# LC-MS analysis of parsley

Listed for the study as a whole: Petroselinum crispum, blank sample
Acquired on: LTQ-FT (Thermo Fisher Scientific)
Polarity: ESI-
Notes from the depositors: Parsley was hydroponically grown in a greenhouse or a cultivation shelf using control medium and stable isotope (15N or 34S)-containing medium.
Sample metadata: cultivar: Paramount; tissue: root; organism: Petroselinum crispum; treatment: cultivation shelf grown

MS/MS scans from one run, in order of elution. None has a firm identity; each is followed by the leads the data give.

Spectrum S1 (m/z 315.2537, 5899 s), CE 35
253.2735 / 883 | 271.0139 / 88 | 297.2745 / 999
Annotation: Tentative composition C18H35O4-. Some main peaks are unassigned, so the spectrum may be mixed.

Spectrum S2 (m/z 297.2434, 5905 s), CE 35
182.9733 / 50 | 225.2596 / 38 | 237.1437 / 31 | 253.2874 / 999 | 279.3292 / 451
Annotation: Tentative composition C18H33O3-. Some main peaks are unassigned, so the spectrum may be mixed.

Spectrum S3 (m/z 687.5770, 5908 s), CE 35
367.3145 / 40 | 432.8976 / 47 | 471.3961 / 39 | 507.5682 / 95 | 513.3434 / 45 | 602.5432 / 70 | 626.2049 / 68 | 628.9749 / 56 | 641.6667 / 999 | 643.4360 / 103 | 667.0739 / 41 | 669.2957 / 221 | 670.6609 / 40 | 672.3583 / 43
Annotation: Tentative composition C40H79O8-. Some main peaks are unassigned, so the spectrum may be mixed.

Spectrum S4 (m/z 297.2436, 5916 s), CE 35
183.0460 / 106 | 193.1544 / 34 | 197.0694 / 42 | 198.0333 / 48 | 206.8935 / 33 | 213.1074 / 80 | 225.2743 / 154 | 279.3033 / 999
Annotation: Tentative composition C18H33O3-. Some main peaks are unassigned, so the spectrum may be mixed.

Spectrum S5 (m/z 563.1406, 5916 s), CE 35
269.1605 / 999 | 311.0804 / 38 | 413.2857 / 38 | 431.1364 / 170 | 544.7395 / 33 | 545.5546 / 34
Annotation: Tentative composition C26H27O14-. The spectrum may be mixed.

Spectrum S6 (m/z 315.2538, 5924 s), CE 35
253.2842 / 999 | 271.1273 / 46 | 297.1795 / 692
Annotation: Tentative composition C18H35O4-. Some main peaks are unassigned, so the spectrum may be mixed.

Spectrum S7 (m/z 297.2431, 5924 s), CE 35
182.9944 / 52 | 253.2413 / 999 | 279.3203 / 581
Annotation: Composition C18H33O3-; not identified further. A better scan would help confirm this. Some main peaks are unassigned, so the spectrum may be mixed.

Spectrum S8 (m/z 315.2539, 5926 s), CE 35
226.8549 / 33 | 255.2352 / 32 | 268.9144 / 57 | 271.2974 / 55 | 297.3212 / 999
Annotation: Composition C18H35O4-; not identified further. A better scan would help confirm this. Some main peaks are unassigned, so the spectrum may be mixed.

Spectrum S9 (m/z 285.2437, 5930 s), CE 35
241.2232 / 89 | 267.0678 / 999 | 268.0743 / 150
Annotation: Tentative composition C17H33O3-. A better scan would help confirm this. Some main peaks are unassigned, so the spectrum may be mixed.

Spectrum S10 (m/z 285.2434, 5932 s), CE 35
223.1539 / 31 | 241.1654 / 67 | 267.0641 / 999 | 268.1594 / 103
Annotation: Tentative composition C17H33O3-. A better scan would help confirm this. Some main peaks are unassigned, so the spectrum may be mixed.

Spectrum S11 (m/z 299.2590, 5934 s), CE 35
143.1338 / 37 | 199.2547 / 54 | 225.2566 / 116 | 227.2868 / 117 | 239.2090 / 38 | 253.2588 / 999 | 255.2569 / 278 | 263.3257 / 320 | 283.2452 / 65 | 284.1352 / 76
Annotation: Tentative composition C18H35O3-. Some main peaks are unassigned, so the spectrum may be mixed.

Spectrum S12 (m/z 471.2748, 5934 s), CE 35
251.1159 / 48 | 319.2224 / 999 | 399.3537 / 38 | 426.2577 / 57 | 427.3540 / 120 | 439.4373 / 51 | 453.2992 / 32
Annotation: Tentative composition C28H39O6-. A better scan would help confirm this. Some main peaks are unassigned, so the spectrum may be mixed.

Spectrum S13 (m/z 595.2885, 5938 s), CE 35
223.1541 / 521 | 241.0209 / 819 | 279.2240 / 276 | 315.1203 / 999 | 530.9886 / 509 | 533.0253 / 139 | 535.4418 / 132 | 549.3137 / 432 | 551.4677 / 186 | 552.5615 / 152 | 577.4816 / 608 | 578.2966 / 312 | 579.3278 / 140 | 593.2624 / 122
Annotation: Tentative composition C27H48O12P-. Some main peaks are unassigned, so the spectrum may be mixed.

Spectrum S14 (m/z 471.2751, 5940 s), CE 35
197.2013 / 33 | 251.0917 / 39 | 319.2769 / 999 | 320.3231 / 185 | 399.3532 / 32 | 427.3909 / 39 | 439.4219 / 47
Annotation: Tentative composition C28H39O6-. A better scan would help confirm this. Some main peaks are unassigned, so the spectrum may be mixed.

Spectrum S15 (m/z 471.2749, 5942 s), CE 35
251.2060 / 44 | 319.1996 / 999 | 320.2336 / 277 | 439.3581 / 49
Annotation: Tentative composition C28H39O6-. A better scan would help confirm this. Some main peaks are unassigned, so the spectrum may be mixed.

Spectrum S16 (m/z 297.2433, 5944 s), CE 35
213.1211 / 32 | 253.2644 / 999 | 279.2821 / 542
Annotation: Tentative composition C18H33O3-. Some main peaks are unassigned, so the spectrum may be mixed.

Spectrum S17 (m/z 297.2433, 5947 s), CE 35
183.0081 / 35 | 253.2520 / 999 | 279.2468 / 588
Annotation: Tentative composition C18H33O3-.

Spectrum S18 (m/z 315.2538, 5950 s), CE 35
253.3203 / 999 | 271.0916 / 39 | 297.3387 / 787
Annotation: Tentative composition C18H35O4-. Some main peaks are unassigned, so the spectrum may be mixed.

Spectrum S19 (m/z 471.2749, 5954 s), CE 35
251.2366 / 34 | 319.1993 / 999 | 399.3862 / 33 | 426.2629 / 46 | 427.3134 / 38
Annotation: Tentative composition C28H39O6-. A better scan would help confirm this. Some main peaks are unassigned, so the spectrum may be mixed.

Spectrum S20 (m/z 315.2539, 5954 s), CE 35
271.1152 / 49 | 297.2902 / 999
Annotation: Tentative composition C18H35O4-. Some main peaks are unassigned, so the spectrum may be mixed.

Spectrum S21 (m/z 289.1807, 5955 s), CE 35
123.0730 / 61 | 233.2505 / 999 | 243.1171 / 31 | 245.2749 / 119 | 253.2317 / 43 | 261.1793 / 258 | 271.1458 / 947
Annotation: Tentative composition C18H25O3-. A better scan would help confirm this. Some main peaks are unassigned, so the spectrum may be mixed.

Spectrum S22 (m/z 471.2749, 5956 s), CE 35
319.2074 / 999 "C23H27O- (C5H12O5 lost)" | 399.4217 / 32 | 426.2884 / 62 | 427.2541 / 55 | 439.3495 / 36
Annotation: Tentative composition C28H39O6-. A better scan would help confirm this.

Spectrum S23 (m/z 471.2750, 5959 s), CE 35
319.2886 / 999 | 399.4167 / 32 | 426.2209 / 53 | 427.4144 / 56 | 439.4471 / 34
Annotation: Tentative composition C28H39O6-. A better scan would help confirm this. Some main peaks are unassigned, so the spectrum may be mixed.

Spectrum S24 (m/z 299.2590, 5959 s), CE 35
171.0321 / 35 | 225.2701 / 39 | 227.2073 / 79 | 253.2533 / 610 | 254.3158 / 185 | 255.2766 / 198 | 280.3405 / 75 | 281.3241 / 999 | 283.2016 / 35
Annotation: Tentative composition C18H35O3-. Some main peaks are unassigned, so the spectrum may be mixed.

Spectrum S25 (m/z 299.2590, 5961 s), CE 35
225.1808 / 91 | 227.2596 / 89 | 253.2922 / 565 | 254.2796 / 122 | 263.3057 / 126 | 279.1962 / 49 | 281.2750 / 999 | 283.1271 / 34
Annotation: Tentative composition C18H35O3-. A better scan would help confirm this. Some main peaks are unassigned, so the spectrum may be mixed.

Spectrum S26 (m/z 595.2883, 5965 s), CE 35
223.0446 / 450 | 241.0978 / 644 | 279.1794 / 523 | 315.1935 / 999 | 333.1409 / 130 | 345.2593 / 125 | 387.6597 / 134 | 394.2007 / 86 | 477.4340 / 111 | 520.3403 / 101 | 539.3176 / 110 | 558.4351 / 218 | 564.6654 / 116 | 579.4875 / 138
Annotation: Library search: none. No formula scored well.

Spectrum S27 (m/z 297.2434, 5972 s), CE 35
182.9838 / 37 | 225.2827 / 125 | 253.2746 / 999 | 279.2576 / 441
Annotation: Tentative composition C18H33O3-. Another ion of the same compound would help confirm this. Some main peaks are unassigned, so the spectrum may be mixed.

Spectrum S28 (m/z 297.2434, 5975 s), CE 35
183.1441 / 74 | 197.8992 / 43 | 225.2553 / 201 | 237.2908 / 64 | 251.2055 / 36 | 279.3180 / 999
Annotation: Tentative composition C18H33O3-. Some main peaks are unassigned, so the spectrum may be mixed.

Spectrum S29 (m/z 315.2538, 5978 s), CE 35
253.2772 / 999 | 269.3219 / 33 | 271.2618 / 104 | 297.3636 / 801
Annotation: Tentative composition C18H35O4-. Some main peaks are unassigned, so the spectrum may be mixed.
